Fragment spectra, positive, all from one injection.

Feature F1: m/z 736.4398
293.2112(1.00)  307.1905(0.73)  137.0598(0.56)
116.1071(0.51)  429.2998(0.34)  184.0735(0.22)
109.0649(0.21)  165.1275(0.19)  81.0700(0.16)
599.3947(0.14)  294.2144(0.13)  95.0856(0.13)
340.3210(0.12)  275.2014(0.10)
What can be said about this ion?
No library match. No confident formula. Small ions: 165.1275 C11H17O+, 137.0598 C8H9O2+, 116.1071 C6H14NO+, 109.0649 C7H9O+, 95.0856 C7H11+, 81.0700 C6H9+. Retention 7.3 min.

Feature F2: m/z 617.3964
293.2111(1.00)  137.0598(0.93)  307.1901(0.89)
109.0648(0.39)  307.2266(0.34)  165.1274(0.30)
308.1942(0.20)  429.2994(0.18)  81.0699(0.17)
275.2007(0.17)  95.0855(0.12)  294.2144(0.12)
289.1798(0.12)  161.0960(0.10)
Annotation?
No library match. No confident formula. Small ions: 165.1274 C11H17O+, 109.0648 C7H9O+, 95.0855 C7H11+, 81.0699 C6H9+. Retention 7.3 min.

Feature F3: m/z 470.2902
429.2992(1.00)  190.0500(0.70)(C10H8NO3+)  69.0700(0.56)(C5H9+)
470.2905(0.55)(C28H40NO5+ precursor)  452.2801(0.49)(C28H38NO4+)  83.0855(0.36)(C6H11+)
97.0649(0.33)(C6H9O+)  146.0602(0.28)(C9H8NO+)  150.0550(0.28)(C8H8NO2+)
100.0394(0.26)(C4H6NO2+)  321.2419(0.25)(C20H33O3+)  271.2057(0.25)(C19H27O+)
172.0394(0.24)(C10H6NO2+)  95.0855(0.22)(C7H11+)
What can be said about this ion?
Ion formula C28H40NO5+; adduct and structure open. This scan alone may not settle the call. Retention 7.3 min.

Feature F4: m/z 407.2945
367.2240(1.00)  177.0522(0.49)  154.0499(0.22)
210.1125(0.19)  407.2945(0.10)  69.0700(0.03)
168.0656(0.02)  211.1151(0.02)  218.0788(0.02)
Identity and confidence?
Best ion formula, uncertain: C28H39O2+. This ion alone may not settle the call. Much of the strong signal is not assigned to this ion. Retention 7.4 min.

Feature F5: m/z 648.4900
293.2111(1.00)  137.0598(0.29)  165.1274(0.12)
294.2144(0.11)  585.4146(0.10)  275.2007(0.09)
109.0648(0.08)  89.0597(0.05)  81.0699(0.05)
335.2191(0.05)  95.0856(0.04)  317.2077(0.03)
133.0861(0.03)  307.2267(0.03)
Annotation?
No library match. No confident formula. Small ions: 165.1274 C11H17O+, 137.0598 C8H9O2+, 109.0648 C7H9O+, 89.0597 C4H9O2+. Retention 7.4 min.

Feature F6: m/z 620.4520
293.2111(1.00)(C18H29O3+)  137.0598(0.28)(C8H9O2+)  165.1274(0.14)(C11H17O+)
294.2144(0.11)  275.2005(0.09)(C18H27O2+)  109.0648(0.09)(C7H9O+)
585.4141(0.08)(C36H57O6+)  315.1933(0.07)  329.1722(0.06)
81.0700(0.03)  95.0491(0.03)
Best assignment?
Ion C36H62NO7+, likely [M+NH4]+ of C36H58O7; structure open. Retention 7.4 min.

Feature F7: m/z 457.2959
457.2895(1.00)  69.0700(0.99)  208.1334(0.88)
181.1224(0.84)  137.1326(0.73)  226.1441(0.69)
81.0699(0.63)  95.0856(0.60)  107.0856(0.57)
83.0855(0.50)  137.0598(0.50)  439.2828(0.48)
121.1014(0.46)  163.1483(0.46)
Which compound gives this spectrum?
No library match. No confident formula. Small ions: 163.1483 C12H19+, 137.1326 C10H17+, 107.0856 C8H11+, 95.0856 C7H11+, 83.0855 C6H11+, 81.0699 C6H9+, 69.0700 C5H9+. Retention 7.4 min.

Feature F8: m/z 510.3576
377.3202(1.00)(C28H41+)  159.1169(0.18)(C12H15+)  157.1013(0.16)(C12H13+)
378.3236(0.16)  69.0700(0.08)(C5H9+)  171.1169(0.06)(C13H15+)
469.3293(0.05)  253.1951(0.03)  149.1326(0.03)
83.0856(0.03)  81.0700(0.03)  197.1326(0.02)
107.0856(0.02)
Identity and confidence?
Best ion formula, uncertain: C32H48NO4+. Retention 7.4 min.

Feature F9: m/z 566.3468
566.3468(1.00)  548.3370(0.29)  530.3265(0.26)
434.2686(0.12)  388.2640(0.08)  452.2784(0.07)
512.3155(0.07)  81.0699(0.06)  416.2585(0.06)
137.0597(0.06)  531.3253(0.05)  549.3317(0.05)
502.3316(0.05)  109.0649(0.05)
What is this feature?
Best ion formula, uncertain: C32H49NNaO6+. This ion alone may not settle the call. Retention 7.4 min.

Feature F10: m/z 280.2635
263.2368(1.00)(C18H31O+)  280.2633(0.98)(C18H34NO+ precursor)  95.0855(0.79)(C7H11+)
245.2263(0.73)(C18H29+)  81.0699(0.68)(C6H9+)  109.1012(0.58)(C8H13+)
83.0855(0.49)(C6H11+)  69.0699(0.46)(C5H9+)  97.1012(0.36)(C7H13+)
67.0543(0.35)(C5H7+)  123.1168(0.33)(C9H15+)  121.1012(0.24)
55.0545(0.22)(C4H7+)  57.0702(0.21)(C4H9+)
Best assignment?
Tentatively the lipid FA 18:2 amide (C18H33NO, [M+H]+). Retention 7.5 min.

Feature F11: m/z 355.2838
95.0855(1.00)(C7H11+)  81.0699(0.97)(C6H9+)  263.2368(0.89)(C18H31O+)
245.2262(0.79)(C18H29+)  109.1012(0.69)(C8H13+)  337.2736(0.57)(C21H37O3+)
67.0543(0.54)(C5H7+)  123.1168(0.44)(C9H15+)  83.0855(0.42)(C6H11+)
355.2823(0.40)(C21H39O4+ precursor)  121.1011(0.40)  69.0699(0.37)(C5H9+)
97.1012(0.31)(C7H13+)  161.1324(0.30)(C12H17+)
What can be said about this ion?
Ion C21H39O4+, likely [M+H]+ of C21H38O4; structure open. Retention 7.5 min.

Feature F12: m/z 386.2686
386.2684(1.00)(C24H36NO3+ precursor)  214.1073(0.99)  368.2581(0.62)(C24H34NO2+)
170.1175(0.49)(C9H16NO2+)  173.1324(0.30)(C13H17+)  196.1332(0.27)(C11H18NO2+)
191.1794(0.18)(C14H23+)  369.2610(0.10)  175.1481(0.10)(C13H19+)
196.0965(0.09)(C10H14NO3+)  199.1481(0.09)(C15H19+)  95.0855(0.08)(C7H11+)
182.1176(0.07)(C10H16NO2+)  189.1637(0.06)(C14H21+)
What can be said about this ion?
Ion C24H36NO3+, likely [M+H]+ of C24H35NO3; structure open. Retention 7.5 min.

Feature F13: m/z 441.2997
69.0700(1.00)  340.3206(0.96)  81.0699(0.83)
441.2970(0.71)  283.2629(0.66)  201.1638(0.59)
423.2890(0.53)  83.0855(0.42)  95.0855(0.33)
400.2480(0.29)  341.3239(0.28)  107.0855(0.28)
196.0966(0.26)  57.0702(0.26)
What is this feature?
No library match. No confident formula. Precursor loses H2O to 423.2890. Small ions: 107.0855 C8H11+, 95.0855 C7H11+, 83.0855 C6H11+, 81.0699 C6H9+, 69.0700 C5H9+, 57.0702 C4H9+. Retention 7.5 min.

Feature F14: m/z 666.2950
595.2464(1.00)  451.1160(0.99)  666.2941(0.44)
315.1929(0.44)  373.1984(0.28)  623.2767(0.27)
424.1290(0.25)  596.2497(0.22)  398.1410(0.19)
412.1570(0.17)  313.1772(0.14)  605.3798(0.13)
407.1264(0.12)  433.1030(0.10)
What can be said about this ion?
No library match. No confident formula. Retention 7.5 min.

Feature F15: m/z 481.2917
481.2926(1.00)(C28H42NaO5+ precursor)  355.2238(0.07)(C21H32NaO3+)  327.1936(0.05)(C19H28NaO3+)
69.0700(0.03)(C5H9+)  354.2117(0.03)  81.0700(0.02)(C6H9+)
463.2809(0.02)(C28H40NaO4+)  95.0856(0.02)(C7H11+)  137.0599(0.02)(C8H9O2+)
109.0647(0.02)(C7H9O+)  372.2229(0.02)  164.1068(0.02)
309.1852(0.02)(C21H25O2+)  93.0700(0.02)(C7H9+)
Identity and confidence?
Best ion formula, uncertain: C28H42NaO5+. This ion alone may not settle the call. Retention 7.5 min.

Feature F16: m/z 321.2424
321.2423(1.00)(C20H33O3+ precursor)  179.1431(0.45)(C12H19O+)  265.1799(0.16)(C16H25O3+)
123.0804(0.15)(C8H11O+)  95.0855(0.07)(C7H11+)  81.0699(0.05)(C6H9+)
303.2318(0.05)(C20H31O2+)  109.0648(0.04)(C7H9O+)  280.2635(0.04)
69.0700(0.04)(C5H9+)  121.1012(0.04)  137.0598(0.03)(C8H9O2+)
109.1013(0.03)(C8H13+)  83.0855(0.03)(C6H11+)
Best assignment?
Tentatively the lipid FA 20:4;O (C20H32O3, [M+H]+). Retention 7.5 min.

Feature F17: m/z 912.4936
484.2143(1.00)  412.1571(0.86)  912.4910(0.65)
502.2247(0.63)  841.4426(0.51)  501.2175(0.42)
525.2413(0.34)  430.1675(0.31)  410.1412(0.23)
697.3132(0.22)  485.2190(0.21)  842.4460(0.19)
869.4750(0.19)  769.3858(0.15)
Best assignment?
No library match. No confident formula. Retention 7.5 min.

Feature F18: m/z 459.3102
69.0700(1.00)(C5H9+)  315.2317(0.92)(C21H31O2+)  125.1326(0.40)(C9H17+)
127.0754(0.32)(C7H11O2+)  83.0855(0.32)(C6H11+)  57.0702(0.20)(C4H9+)
316.2352(0.12)  245.1536(0.11)(C16H21O2+)  81.0699(0.11)(C6H9+)
191.1068(0.10)(C12H15O2+)  333.2422(0.06)(C21H33O3+)  109.0649(0.05)(C7H9O+)
163.1117(0.04)  67.0544(0.03)
Annotation?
[M+H]+ of C28H42O5; a weak lead is Chaxine B, CC(C)C(C)C=CC(C)C1CCC2C(=CC(=O)OC3(C)CCC(O)CC3=O)C(=O)CCC21C or something close to it. Class: Prenol lipids. Retention 7.6 min.
Structure candidates for C28H42O5 [M+H]+, most likely first: 0.38 Chaxine B, CC(C)C(C)C=CC(C)C1CCC2C(=CC(=O)OC3(C)CCC(O)CC3=O)C(=O)CCC21C; 0.22 CC(C)C(C)C=CC(C)C1CCC2C(=CC(=O)OC3CCC(C)(O)C(=O)C3)C(=O)CCC21C; 0.40 not listed

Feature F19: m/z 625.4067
625.4062(1.00)(C36H58NaO7+ precursor)  315.1928(0.44)(C18H28NaO3+)  607.3970(0.26)(C36H56NaO6+)
331.1877(0.11)(C18H28NaO4+)  333.2032(0.09)(C18H30NaO4+)  608.4001(0.06)
316.1962(0.05)  313.1770(0.03)(C18H26NaO3+)  341.2085(0.03)(C20H30NaO3+)
437.3021(0.02)(C27H42NaO3+)  332.1902(0.02)  317.2077(0.02)(C18H30NaO3+)
314.1826(0.02)  329.1717(0.02)
What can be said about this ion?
Best ion formula, uncertain: C36H58NaO7+. Retention 7.6 min.

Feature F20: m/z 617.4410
293.2111(1.00)(C18H29O3+)  137.0598(0.44)(C8H9O2+)  165.1274(0.19)(C11H17O+)
109.0648(0.17)(C7H9O+)  275.2006(0.12)(C18H27O2+)  294.2143(0.11)
307.2266(0.10)(C19H31O3+)  81.0699(0.09)(C6H9+)  429.2995(0.09)(C27H41O4+)
307.1902(0.06)(C18H27O4+)  95.0855(0.05)(C7H11+)  95.0492(0.05)(C6H7O+)
415.3205(0.04)(C27H43O3+)  93.0699(0.04)(C7H9+)
What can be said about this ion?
Ion C37H61O7+, likely [M+H]+ of C37H60O7; structure open. Retention 7.6 min.

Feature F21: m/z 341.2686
81.0699(1.00)(C6H9+)  95.0855(0.86)(C7H11+)  263.2369(0.77)(C18H31O+)
60.0447(0.71)  83.0856(0.70)(C6H11+)  97.1012(0.70)(C7H13+)
69.0700(0.65)(C5H9+)  323.2573(0.62)(C20H35O3+)  109.1012(0.59)(C8H13+)
67.0544(0.50)(C5H7+)  280.2635(0.48)  298.2741(0.45)
121.1012(0.44)  135.1169(0.41)(C10H15+)
What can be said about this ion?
Ion C20H37O4+, likely [M+H]+ of C20H36O4; structure open. Retention 7.6 min.

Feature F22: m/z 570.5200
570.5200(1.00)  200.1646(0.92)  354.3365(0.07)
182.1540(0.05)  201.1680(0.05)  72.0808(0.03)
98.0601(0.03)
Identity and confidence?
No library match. Candidate ion formulas, none certain: C33H68N3O4+, score 0.21. Retention 7.6 min.

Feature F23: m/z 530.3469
133.1012(1.00)  149.0961(0.23)(C10H13O+)  171.1016(0.21)(C9H15O3+)
189.1122(0.20)(C9H17O4+)  85.0648(0.11)(C5H9O+)  153.0910(0.09)(C9H13O2+)
111.0805(0.08)(C7H11O+)  134.1045(0.07)  91.0542(0.06)(C7H7+)
309.2789(0.05)(C20H37O2+)  127.0754(0.05)(C7H11O2+)  57.0702(0.05)(C4H9+)
485.2891(0.05)(C29H41O6+)  109.0648(0.04)
Which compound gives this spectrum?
Ion C31H48NO6+, likely [M+NH4]+ of C31H44O6; structure open. Class: Benzene and substituted derivatives. Retention 7.6 min.

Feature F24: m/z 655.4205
655.4197(1.00)(C37H60NaO8+ precursor)  623.3911(0.15)(C36H56NaO7+)  345.2036(0.08)(C19H30NaO4+)
637.4091(0.08)(C37H58NaO7+)  315.1929(0.06)(C18H28NaO3+)  137.0598(0.06)(C8H9O2+)
605.3812(0.06)  331.1880(0.05)(C18H28NaO4+)  293.2115(0.05)(C18H29O3+)
363.2151(0.05)(C19H32NaO5+)  333.2035(0.04)(C18H30NaO4+)  624.3953(0.04)
165.1273(0.03)(C11H17O+)  347.2195(0.03)(C19H32NaO4+)
Annotation?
Ion C37H60NaO8+, likely [M+Na]+ of C37H60O8; structure open. Retention 7.6 min.

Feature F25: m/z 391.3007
391.2993(1.00)(C28H39O+ precursor)  267.1743(0.98)(C19H23O+)  149.0234(0.77)
69.0700(0.42)(C5H9+)  321.2212(0.18)(C23H29O+)  71.0856(0.15)(C5H11+)
57.0702(0.15)(C4H9+)  223.1480(0.14)(C17H19+)  83.0855(0.14)(C6H11+)
268.1780(0.13)  265.1588(0.10)(C19H21O+)  167.0340(0.09)
307.2060(0.09)(C22H27O+)  107.0855(0.09)(C8H11+)
Best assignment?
Best ion formula, uncertain: C28H39O+. This ion alone may not settle the call. Retention 7.7 min.

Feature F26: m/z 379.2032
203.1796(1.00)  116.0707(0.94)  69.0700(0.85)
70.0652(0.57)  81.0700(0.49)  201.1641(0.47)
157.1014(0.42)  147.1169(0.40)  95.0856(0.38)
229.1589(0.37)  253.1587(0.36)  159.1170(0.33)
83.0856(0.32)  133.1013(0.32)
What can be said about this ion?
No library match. No confident formula. Small ions: 159.1170 C12H15+, 157.1014 C12H13+, 147.1169 C11H15+, 116.0707 C5H10NO2+, 95.0856 C7H11+, 83.0856 C6H11+, 81.0700 C6H9+, 70.0652 C4H8N+, 69.0700 C5H9+. Often a marker: 70.0652 (proline immonium); isomers are possible. Retention 7.7 min.

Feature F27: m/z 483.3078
483.3078(1.00)(C28H44NaO5+ precursor)  357.2398(0.29)(C21H34NaO3+)  358.2434(0.04)
356.2281(0.02)  190.0864(0.02)  69.0701(0.01)
398.2665(0.01)  89.0597(0.01)  109.1014(0.01)
172.0756(0.01)  355.2254(0.01)  313.1439(0.01)
81.0699(0.01)  95.0856(0.01)
Identity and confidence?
Best ion formula, uncertain: C28H44NaO5+. Retention 7.7 min.
Structure candidates for C28H44O5 [M+Na]+, most likely first: 0.23 Chaxine D, CC(C)C(C)CCC(C)C1CCC2C(=CC(=O)OC3(C)CCC(O)CC3=O)C(=O)CCC21C; 0.77 not listed

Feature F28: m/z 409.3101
409.3102(1.00)(C28H41O2+ precursor)  267.1743(0.27)(C19H23O+)  213.1274(0.18)(C15H17O+)
69.0700(0.14)(C5H9+)  71.0856(0.13)(C5H11+)  321.2212(0.12)(C23H29O+)
195.1169(0.10)(C15H15+)  391.2992(0.09)(C28H39O+)  309.2213(0.08)(C22H29O+)
295.2057(0.07)(C21H27O+)  173.0961(0.07)(C12H13O+)  83.0855(0.06)(C6H11+)
185.1325(0.06)(C14H17+)  307.2054(0.05)(C22H27O+)
Best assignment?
Ion formula C28H41O2+; adduct and structure open. This scan alone may not settle the call. Retention 7.7 min.

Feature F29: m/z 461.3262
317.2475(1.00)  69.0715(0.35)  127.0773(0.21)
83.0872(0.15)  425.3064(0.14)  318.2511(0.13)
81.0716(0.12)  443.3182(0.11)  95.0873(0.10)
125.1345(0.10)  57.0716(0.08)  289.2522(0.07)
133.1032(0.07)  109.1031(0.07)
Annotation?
Ion formula C28H45O5+; adduct and structure open. This scan alone may not settle the call. Retention 7.7 min.

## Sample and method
Source: Alternaria
MS platform: Q Exactive
Sample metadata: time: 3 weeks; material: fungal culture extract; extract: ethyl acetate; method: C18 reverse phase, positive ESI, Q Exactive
Project: Chemical and Genetic Fungal Diversity
Keywords: LCMS, ALTERNARIA
Accession: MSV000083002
